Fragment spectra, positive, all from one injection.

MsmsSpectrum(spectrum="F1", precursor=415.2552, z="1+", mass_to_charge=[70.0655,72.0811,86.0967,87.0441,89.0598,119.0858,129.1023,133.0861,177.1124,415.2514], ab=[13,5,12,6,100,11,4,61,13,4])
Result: By mass alone: 133.0861 C6H13O3+, 119.0858 C9H11+, 89.0598 C4H9O2+, 87.0441 C4H7O2+, 86.0967 C5H12N+, 70.0655 C4H8N+. Ranked ion formulas (unconfirmed): C19H35N4O6+ 0.30. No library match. Retention 265 s.

MsmsSpectrum(spectrum="F2", precursor=378.2389, z="1+", mass_to_charge=[69.0706,70.0658,72.0814,86.0966,118.0865,120.0809,233.1653,233.1872,261.1601,265.1557], ab=[5,8,5,98,3,100,65,5,28,27], ann=["C5H9+","C4H8N+","C4H10N+","C5H12N+","","C8H10N+","C14H21N2O+","","C15H21N2O2+","C14H21N2O3+"])
Result: [M+H]+ of C20H31N3O4; a weak lead is Ile-Phe-Val, CCC(C)C(N)C(=O)NC(Cc1ccccc1)C(=O)NC(C(=O)O)C(C)C or something close to it. Confidence 0.56. Retention 266 s.
Ranked candidates for C20H31N3O4 [M+H]+: Ile-Phe-Val, CCC(C)C(N)C(=O)NC(Cc1ccccc1)C(=O)NC(C(=O)O)C(C)C 0.56; something else 0.44

MsmsSpectrum(spectrum="F3", precursor=421.2554, z="1+", mass_to_charge=[70.0655,86.0967,146.1178,164.1073,224.1287,230.1385,277.1920,337.2127,367.2258,385.2337], ab=[16,25,14,35,15,20,11,100,10,31], ann=["C4H8N+","C5H12N+","C7H16NO2+","C10H14NO+","C12H18NO3+","C11H20NO4+","C16H25N2O2+","C18H29N2O4+ (loss of CH8O4)","","C19H33N2O6+ (loss of 2 H2O)"])
Result: Ion formula probably C19H37N2O8+. Confidence 0.56. Retention 266 s.
Ranked candidates for C19H36N2O8 [M+H]+: COC(=O)C(CC(C)C)NC(=O)C(CC(C)C)NCC(=O)C(O)C(O)C(O)CO (in silico) 0.15; something else 0.85

MsmsSpectrum(spectrum="F4", precursor=145.0859, z="1+", mass_to_charge=[55.0548,57.0341,67.0546,69.0703,71.0495,73.0651,99.0442,100.1122,109.1013,145.0860], ab=[16,10,24,15,16,88,28,16,100,23], ann=["C4H7+ (loss of C3H6O3)","C3H5O+ (loss of C4H8O2)","C5H7+ (loss of C2H6O3)","C5H9+ (loss of C2H4O3)","C4H7O+ (loss of C3H6O2)","C4H9O+ (loss of C3H4O2)","C5H7O2+ (loss of C2H6O)","","","C7H13O3+ (precursor)"])
Result: Likely formula C7H12O3 ([M+H]+, ion C7H13O3+). Confidence 0.88. Retention 267 s.
Ranked candidates for C7H12O3 [M+H]+: Ethyl levulinate, CCOC(=O)CCC(C)=O 0.22; something else 0.78

MsmsSpectrum(spectrum="F5", precursor=659.3407, z="1+", mass_to_charge=[70.0656,72.0812,86.0967,120.0810,143.1181,217.1339,245.1128,268.1673,387.2387,489.2322], ab=[100,6,5,4,3,28,98,6,4,4], ann=["C4H8N+","C4H10N+","C5H12N+","C8H10N+","","C13H17N2O+","C10H17N2O5+","","",""])
Result: Likely CC(NC(=O)C(N)C(C)C)C(=O)N1CCCC1C(=O)NC(Cc1ccccc1)C(=O)N1CCCC1C(=O)NC(CCC(=O)O)C(=O)O or a close isomer (C32H46N6O9, [M+H]+). Likely class: Carboxylic acids and derivatives. Confidence 0.74. Retention 269 s.
Ranked candidates for C32H46N6O9 [M+H]+: CC(NC(=O)C(N)C(C)C)C(=O)N1CCCC1C(=O)NC(Cc1ccccc1)C(=O)N1CCCC1C(=O)NC(CCC(=O)O)C(=O)O 0.74; something else 0.26

MsmsSpectrum(spectrum="F6", precursor=185.1177, z="1+", mass_to_charge=[79.0545,81.0702,93.0701,107.0856,121.1013,123.1169,125.0963,131.0857,149.0963,167.1067], ab=[19,51,30,65,50,51,31,27,100,38], ann=["C6H7+","C6H9+","C7H9+ (loss of C3H8O3)","C8H11+ (loss of C2H6O3)","C9H13+ (loss of CH2O2 + H2O)","C9H15+ (loss of CH2O3)","C8H13O+ (loss of C2H4O2)","C10H11+ (loss of 3 H2O)","C10H13O+ (loss of 2 H2O)","C10H15O2+ (loss of H2O)"])
Result: Likely formula C10H16O3 ([M+H]+, ion C10H17O3+). Confidence 0.81. Retention 269 s.
Ranked candidates for C10H16O3 [M+H]+: CC(=O)CCCCC1CCC(=O)O1 (in silico) 0.08; 3-isopropenyl-6-oxoheptanoic acid, C=C(C)C(CCC(C)=O)CC(=O)O 0.08; something else 0.84

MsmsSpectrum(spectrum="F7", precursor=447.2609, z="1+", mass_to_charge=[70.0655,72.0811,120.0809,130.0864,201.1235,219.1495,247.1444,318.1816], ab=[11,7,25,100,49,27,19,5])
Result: By mass alone: 130.0864 C6H12NO2+, 120.0809 C8H10N+, 72.0811 C4H10N+, 70.0655 C4H8N+. Ranked ion formulas (unconfirmed): C23H35N4O5+ 0.45. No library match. Retention 270 s.

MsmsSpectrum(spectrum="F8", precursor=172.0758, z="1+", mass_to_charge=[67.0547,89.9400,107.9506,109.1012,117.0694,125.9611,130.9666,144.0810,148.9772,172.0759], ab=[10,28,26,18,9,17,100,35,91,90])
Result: Composition C11H10NO+; not identified further. Possibly formed in the source. Much of the strong signal is not assigned to this ion. Retention 271 s.

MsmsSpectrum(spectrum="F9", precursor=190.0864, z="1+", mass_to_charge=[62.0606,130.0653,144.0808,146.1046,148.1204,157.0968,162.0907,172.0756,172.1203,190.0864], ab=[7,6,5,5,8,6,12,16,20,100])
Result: Composition C11H12NO2+; not identified further. Possibly formed in the source. Retention 271 s.

MsmsSpectrum(spectrum="F10", precursor=430.3022, z="1+", mass_to_charge=[70.0655,86.0964,89.0598,133.0860,177.1129,260.0334,283.1742,327.2016,385.2423,430.3024], ab=[23,20,100,83,17,6,6,46,21,12], ann=["","","C4H9O2+","C6H13O3+","C8H17O4+","","","C14H31O8+","C17H37O9+ (loss of C2H7N)","C19H44NO9+ (precursor)"])
Result: Ion formula probably C19H44NO9+. Confidence 0.68. Retention 272 s.

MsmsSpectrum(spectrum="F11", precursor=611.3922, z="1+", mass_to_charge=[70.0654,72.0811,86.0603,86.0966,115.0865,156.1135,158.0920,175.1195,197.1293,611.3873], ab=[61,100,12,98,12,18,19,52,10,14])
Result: By mass alone: 158.0920 C6H12N3O2+, 156.1135 C7H14N3O+, 115.0865 C5H11N2O+, 86.0966 C5H12N+, 86.0603 C4H8NO+, 72.0811 C4H10N+, 70.0654 C4H8N+. Ranked ion formulas (unconfirmed): C33H51N6O5+ 0.08. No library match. Retention 273 s.

MsmsSpectrum(spectrum="F12", precursor=588.3038, z="1+", mass_to_charge=[70.0655,86.0964,120.0807,166.0862,169.1336,181.0978,197.1286,209.0924,263.1392,326.1714], ab=[100,5,16,22,60,10,34,9,38,23], ann=["C4H8N+","C5H12N+","C8H10N+","C9H12NO2+","C9H17N2O+","C9H13N2O2+","C10H17N2O2+","C10H13N2O3+","C14H19N2O3+","C15H24N3O5+"])
Result: [M+H]+ of C29H41N5O8; a weak lead is CC(C)C(NC(=O)C1CCCN1)C(=O)NC(CCC(=O)O)C(=O)N1CCCC1C(=O)NC(Cc1ccccc1)C(=O)O or something close to it. Confidence 0.52. Retention 275 s.
Ranked candidates for C29H41N5O8 [M+H]+: CC(C)C(NC(=O)C1CCCN1)C(=O)NC(CCC(=O)O)C(=O)N1CCCC1C(=O)NC(Cc1ccccc1)C(=O)O 0.39; CC(C)C(N)C(=O)N1CCCC1C(=O)NC(CCC(=O)O)C(=O)N1CCCC1C(=O)NC(Cc1ccccc1)C(=O)O (in silico) 0.06; something else 0.55

MsmsSpectrum(spectrum="F13", precursor=686.3996, z="1+", mass_to_charge=[70.0655,112.0869,127.0865,140.0818,155.0817,157.1083,169.1085,197.1032,217.1335,229.1547], ab=[100,36,13,9,20,16,52,24,11,40], ann=["C4H8N+","C5H10N3+","C6H11N2O+","C6H10N3O+","C7H11N2O2+","C6H13N4O+","C7H13N4O+","C8H13N4O2+","C13H17N2O+","C11H21N2O3+"])
Result: [M+H]+ of C33H51N9O7; a weak lead is CCC(C)C(NC(=O)C1CCCN1C(=O)C(Cc1ccccc1)NC(=O)C1CCCN1C(=O)CNC(=O)C(N)CCCNC(=N)N)C(=O)O or something close to it. Likely class: Polypeptides. Confidence 0.60. Retention 275 s.
Ranked candidates for C33H51N9O7 [M+H]+: CCC(C)C(NC(=O)C1CCCN1C(=O)C(Cc1ccccc1)NC(=O)C1CCCN1C(=O)CNC(=O)C(N)CCCNC(=N)N)C(=O)O 0.60; something else 0.40

MsmsSpectrum(spectrum="F14", precursor=458.2514, z="1+", mass_to_charge=[70.0655,112.0870,127.0864,155.0817,157.1085,169.1085,197.1033,413.2298,430.2564,458.2513], ab=[65,33,13,17,25,50,31,13,100,84], ann=["C4H8N+","C5H10N3+","C6H11N2O+","C7H11N2O2+","C6H13N4O+","C7H13N4O+","C8H13N4O2+","C21H29N6O3+ (loss of CH3NO)","C21H32N7O3+ (loss of CO)","C22H32N7O4+ (precursor)"])
Result: Ion formula probably C22H32N7O4+. Likely class: Carboxylic acids and derivatives. Confidence 0.80. Retention 276 s.
Ranked candidates for C22H31N7O4 [M+H]+: N=C(N)NCCCC1NC(=O)CNC(=O)C2CCCN2C(=O)C(Cc2ccccc2)NC1=O (in silico) 0.08; N=C(N)NCCCC1NC(=O)C(Cc2ccccc2)NC(=O)C2CCCN2C(=O)CNC1=O (in silico) 0.04; something else 0.88

MsmsSpectrum(spectrum="F15", precursor=530.2972, z="1+", mass_to_charge=[70.0655,72.0811,86.0968,116.0708,120.0807,217.1339,245.1289,263.1394,268.1662,360.1928], ab=[100,11,6,20,13,83,60,9,8,27], ann=["C4H8N+","C4H10N+","C5H12N+","C5H10NO2+","C8H10N+","C13H17N2O+","C14H17N2O2+","C14H19N2O3+","C13H22N3O3+","C19H26N3O4+"])
Result: Likely formula C27H39N5O6 ([M+H]+, ion C27H40N5O6+). Likely class: Polypeptides. Confidence 0.90. Retention 278 s.
Ranked candidates for C27H39N5O6 [M+H]+: CC(NC(=O)C(N)C(C)C)C(=O)N1CCCC1C(=O)NC(Cc1ccccc1)C(=O)N1CCCC1C(=O)O 0.30; something else 0.70

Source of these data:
MS platform: Q Exactive
Study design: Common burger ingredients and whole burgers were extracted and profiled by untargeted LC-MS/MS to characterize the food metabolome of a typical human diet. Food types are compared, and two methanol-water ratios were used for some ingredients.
Sample metadata: extract: methanol-water 1:1; method: reverse phase C18, positive ESI, Q Exactive; material: Burger
Title: Burger ingredients common human diet
Keywords: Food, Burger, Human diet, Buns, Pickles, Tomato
